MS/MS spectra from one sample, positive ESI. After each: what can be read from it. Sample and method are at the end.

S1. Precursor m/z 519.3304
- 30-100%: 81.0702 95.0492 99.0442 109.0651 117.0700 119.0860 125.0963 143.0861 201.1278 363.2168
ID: Tentative composition C30H47O7+. This scan alone may not settle the call. Elutes at 4.8 min.
Structure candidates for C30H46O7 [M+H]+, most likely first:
  Cucurbitacin F, CC(C)(O)C=CC(=O)C(C)(O)C1C(O)CC2(C)C3CC=C4C(CC(O)C(O)C4(C)C)C3(C)C(=O)CC12C 0.11
  not listed 0.89
Annotated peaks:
  81.0702: C6H9+
  95.0492: C6H7O+
  99.0442: C5H7O2+
  109.0651: C7H9O+
  117.0700: C9H9+
  119.0860: C9H11+
  125.0963: C8H13O+
  143.0861: C11H11+
  201.1278: C14H17O+
  363.2168: C21H31O5+ (C9H16O2 lost)

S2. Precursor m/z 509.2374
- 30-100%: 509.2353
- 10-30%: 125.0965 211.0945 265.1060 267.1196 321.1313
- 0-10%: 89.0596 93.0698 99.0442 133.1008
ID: By mass alone: 133.1008 C10H13+, 125.0965 C8H13O+, 99.0442 C5H7O2+, 93.0698 C7H9+, 89.0596 C4H9O2+. Often a marker: 89.0596 (polyethylene glycol unit); isomers are possible. Elutes at 4.8 min.

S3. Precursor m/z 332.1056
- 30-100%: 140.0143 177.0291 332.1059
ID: Tentative composition C12H24NNaO4PS+. Elutes at 4.7 min.
Annotated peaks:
  177.0291: C4H11NaO4P+ (C8H13NS lost)
  332.1059: C12H24NNaO4PS+ precursor

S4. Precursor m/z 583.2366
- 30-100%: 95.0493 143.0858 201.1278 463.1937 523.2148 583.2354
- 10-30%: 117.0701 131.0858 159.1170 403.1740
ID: Tentative composition C26H40NaO13+. Elutes at 4.7 min.
Annotated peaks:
  95.0493: C6H7O+
  117.0701: C9H9+
  131.0858: C10H11+
  143.0858: C11H11+
  159.1170: C12H15+
  201.1278: C14H17O+
  403.1740: C20H28NaO7+ (C6H12O6 lost)
  463.1937: C22H32NaO9+ (C4H8O4 lost)
  523.2148: C24H36NaO11+ (C2H4O2 lost)
  583.2354: C26H40NaO13+ precursor

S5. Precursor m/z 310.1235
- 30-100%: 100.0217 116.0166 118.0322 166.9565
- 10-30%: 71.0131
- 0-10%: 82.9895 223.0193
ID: Tentative composition C12H25NO4PS+. Elutes at 4.7 min.
Structure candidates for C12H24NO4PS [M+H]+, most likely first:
  CCCCOP(=O)(OCCCC)SC=CC(=O)NC (in silico) 0.13
  not listed 0.87
Annotated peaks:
  82.9895: H4O3P+
  100.0217: C4H6NS+
  116.0166: C4H6NOS+ (C8H19O3P lost)
  118.0322: C4H8NOS+ (C8H17O3P lost)
  166.9565: C3H4O4PS+ (C9H21N lost)
  223.0193: C7H12O4PS+ (C5H13N lost)

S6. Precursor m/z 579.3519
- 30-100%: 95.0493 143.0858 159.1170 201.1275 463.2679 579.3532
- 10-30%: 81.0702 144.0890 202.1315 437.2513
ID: By mass alone: 159.1170 C12H15+, 143.0858 C11H11+, 95.0493 C6H7O+, 81.0702 C6H9+. Elutes at 4.7 min.

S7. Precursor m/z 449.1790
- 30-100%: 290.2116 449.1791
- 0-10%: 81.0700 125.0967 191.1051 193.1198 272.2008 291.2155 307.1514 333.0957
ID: Tentative composition C21H30NaO9+. This scan alone may not settle the call. Elutes at 4.7 min.

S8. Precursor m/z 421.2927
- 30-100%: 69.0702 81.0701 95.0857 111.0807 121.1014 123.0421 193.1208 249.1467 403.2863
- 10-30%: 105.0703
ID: By mass alone: 121.1014 C9H13+, 111.0807 C7H11O+, 105.0703 C8H9+, 95.0857 C7H11+, 81.0701 C6H9+, 69.0702 C5H9+. Elutes at 4.8 min.

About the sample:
Organism: Homo sapiens
Mass spectrometer: Q Exactive
Study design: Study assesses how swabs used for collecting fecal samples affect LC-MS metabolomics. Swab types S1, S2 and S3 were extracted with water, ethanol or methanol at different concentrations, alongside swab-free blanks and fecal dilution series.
Run details: swab type: S2; method: C18 RP-UHPLC Q Exactive positive; material: feces; extract: 90% methanol
Project: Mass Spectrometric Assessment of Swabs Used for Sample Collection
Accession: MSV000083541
